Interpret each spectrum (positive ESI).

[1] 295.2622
55.0544 (616) [C4H7+]
57.0700 (297) [C4H9+]
67.0542 (650) [C5H7+]
69.0698 (999) [C5H9+]
71.0855 (178) [C5H11+]
79.0541 (278) [C6H7+]
81.0697 (979) [C6H9+]
83.0853 (705) [C6H11+]
91.0540 (288) [C7H7+]
93.0697 (407) [C7H9+]
95.0853 (855) [C7H11+]
97.0646 (175) [C6H9O+]
97.1010 (466) [C7H13+]
105.0697 (237) [C8H9+]
107.0853 (296) [C8H11+]
109.1009 (481) [C8H13+]
111.1164 (187) [C8H15+]
119.0854 (261) [C9H11+]
121.1008 (271) [C9H13+]
123.1162 (206) [C9H15+]
133.1010 (334) [C10H13+]
135.1166 (300) [C10H15+]
147.1165 (215) [C11H15+]
149.1322 (231) [C11H17+]
161.1322 (174) [C12H17+]
245.2257 (779) [C18H29+ loss of CH6O2]
263.2362 (860) [C18H31O+ loss of CH4O]
295.2625 (161) [C19H35O2+ (precursor)]
Identity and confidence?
A weak lead: FA 18:1;O methyl ester, C19H36O3, [M+H-H2O]+. Retention 3.7 min.

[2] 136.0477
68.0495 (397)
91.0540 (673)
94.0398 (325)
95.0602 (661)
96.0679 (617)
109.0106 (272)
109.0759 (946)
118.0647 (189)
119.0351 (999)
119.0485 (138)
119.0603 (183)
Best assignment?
Ion formula C4H7N3NaO+; adduct and structure open. Another ion of the same compound would help confirm this. Retention 3.8 min.

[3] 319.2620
55.0545 (92) [C4H7+]
67.0542 (310) [C5H7+]
69.0698 (139) [C5H9+]
79.0540 (228) [C6H7+]
81.0697 (331) [C6H9+]
91.0540 (212) [C7H7+]
93.0697 (396) [C7H9+]
95.0853 (244) [C7H11+]
105.0696 (188) [C8H9+]
107.0853 (222) [C8H11+]
109.1010 (109) [C8H13+]
119.0852 (213) [C9H11+]
121.1009 (318) [C9H13+]
131.0851 (105) [C10H11+]
133.1008 (173) [C10H13+]
135.0801 (78) [C9H11O+]
135.1164 (135) [C10H15+]
147.1163 (146) [C11H15+]
161.1319 (112) [C12H17+]
163.1474 (72) [C12H19+]
171.1164 (74) [C13H15+]
185.1318 (81)
203.1792 (98) [C15H23+]
235.1682 (91) [C15H23O2+ loss of C6H12]
245.2262 (116) [C18H29+ loss of C3H6O2]
269.2259 (142) [C20H29+ loss of CH6O2]
287.2363 (220) [C20H31O+ loss of CH4O]
319.2620 (999) [C21H35O2+ (precursor)]
What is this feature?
A weak lead: FA 20:3;O methyl ester, C21H36O3, [M+H-H2O]+. Retention 3.8 min.

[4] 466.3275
55.0545 (107) [C4H7+]
56.0496 (61) [C3H6N+]
57.0700 (73) [C4H9+]
58.0653 (63) [C3H8N+]
60.0809 (49) [C3H10N+]
67.0542 (55) [C5H7+]
69.0698 (85) [C5H9+]
70.0649 (43) [C4H8N+]
72.0806 (61) [C4H10N+]
81.0696 (34)
83.0853 (56) [C6H11+]
84.0806 (257) [C5H10N+]
86.0962 (239) [C5H12N+]
95.0852 (45) [C7H11+]
97.1011 (39)
98.0963 (42) [C6H12N+]
98.9839 (120) [H4O4P+]
104.1067 (294) [C5H14NO+]
124.9996 (188) [C2H6O4P+]
155.0101 (86) [C3H8O5P+]
181.0252 (58) [C5H10O5P+]
184.0729 (128) [C5H15NO4P+]
294.3147 (999) [C20H40N+]
312.3251 (490) [C20H42NO+]
341.2652 (35)
392.2915 (54) [C20H43NO4P+ loss of C3H6O2]
448.3175 (310) [C23H47NO5P+ loss of H2O]
466.3282 (968) [C23H49NO6P+ (precursor)]
Which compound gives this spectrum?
C23H49NO6P+; most likely C23H48NO6P as [M+H]+. No structure assigned. Class: Glycerophospholipids. Retention 3.8 min.

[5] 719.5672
60.0809 (64) [C3H10N+]
71.0728 (37)
86.0962 (324) [C5H12N+]
98.9839 (41) [H4O4P+]
104.1067 (36)
124.9995 (236) [C2H6O4P+]
184.0729 (999) [C5H15NO4P+]
Which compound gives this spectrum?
C39H80N2O7P+; most likely C39H79N2O7P as [M+H]+. No structure assigned. Retention 3.9 min.

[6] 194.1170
58.0653 (204) [C3H8N+]
107.0489 (155) [C7H7O+ loss of C4H9NO]
111.0914 (43)
112.0867 (55)
120.0805 (32)
135.0437 (864) [C8H7O2+ loss of C3H9N]
136.0866 (52)
151.0972 (26)
153.1129 (58)
176.0702 (32)
177.1135 (35)
194.1171 (999) [C11H16NO2+ (precursor)]
Which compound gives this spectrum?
Tentatively (4-carboxyphenyl)methyl-trimethylazanium, C[N+](C)(C)Cc1ccc(C(=O)O)cc1 or a related isomer (C11H16NO2, [M]+). Retention 3.8 min.
Candidates for C11H16NO2 [M]+, with the chance of each: (4-carboxyphenyl)methyl-trimethylazanium, C[N+](C)(C)Cc1ccc(C(=O)O)cc1: 0.33; (3-carboxyphenyl)methyl-trimethylazanium, C[N+](C)(C)Cc1cccc(C(=O)O)c1: 0.06; none of these: 0.61

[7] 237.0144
61.0107 (488) [C2H5S+]
86.0057 (426) [C3H4NS+]
120.0806 (41)
152.0161 (999) [C7H6NOS+ loss of C3H3NS]
164.0159 (56) [C8H6NOS+ loss of C2H3NS]
177.0113 (679) [C8H5N2OS+ loss of C2H4S]
191.0269 (169) [C9H7N2OS+ loss of CH2S]
193.9724 (67)
237.0146 (991) [C10H9N2OS2+ (precursor)]
What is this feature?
Tentatively 2-(4,5-dihydro-1,3-thiazol-2-yl)-1,3-benzothiazol-6-ol, Oc1ccc2nc(C3=NCCS3)sc2c1 (C10H8N2OS2, [M+H]+). Class: Benzothiazoles. Retention 3.7 min.
Candidates for C10H8N2OS2 [M+H]+, with the chance of each: 2-(4,5-dihydro-1,3-thiazol-2-yl)-1,3-benzothiazol-6-ol, Oc1ccc2nc(C3=NCCS3)sc2c1: 0.55; 2-(4,5-dihydro-1,3-thiazol-2-yl)-1,3-benzothiazol-4-ol, Oc1cccc2sc(C3=NCCS3)nc12: 0.07; none of these: 0.38

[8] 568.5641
55.0544 (101) [C4H7+]
56.0497 (116) [C3H6N+]
57.0701 (109) [C4H9+]
60.0445 (999) [C2H6NO+]
67.0542 (112) [C5H7+]
69.0698 (90) [C5H9+]
71.0855 (50) [C5H11+]
74.0599 (61) [C3H8NO+]
79.0540 (63) [C6H7+]
81.0697 (112) [C6H9+]
82.0649 (136) [C5H8N+]
83.0853 (66) [C6H11+]
93.0697 (81) [C7H9+]
95.0853 (104) [C7H11+]
107.0852 (42) [C8H11+]
119.0850 (48) [C9H11+]
121.1009 (43) [C9H13+]
252.2674 (43) [C17H34N+]
264.2679 (288) [C18H34N+]
266.2837 (45) [C18H36N+]
278.2836 (265) [C19H36N+]
282.2795 (67) [C18H36NO+]
284.2939 (270) [C18H38NO+]
292.2991 (42) [C20H38N+]
300.2885 (79) [C18H38NO2+]
310.3094 (251) [C20H40NO+]
328.3200 (422) [C20H42NO2+]
568.5651 (535) [C36H74NO3+ (precursor)]
Best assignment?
A weak lead: Cer 36:0;O2, C36H73NO3, [M+H]+. Retention 3.8 min.

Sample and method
Source: Mus musculus
Mass spectrometer: Q Exactive
Sample: stomach position: middle; method: C8 reverse phase, positive ESI, Q Exactive Plus, ddMS2; health: uninfected; material: stomach tissue; time: 89 days
Project: Mice GIMap Stomach Positive
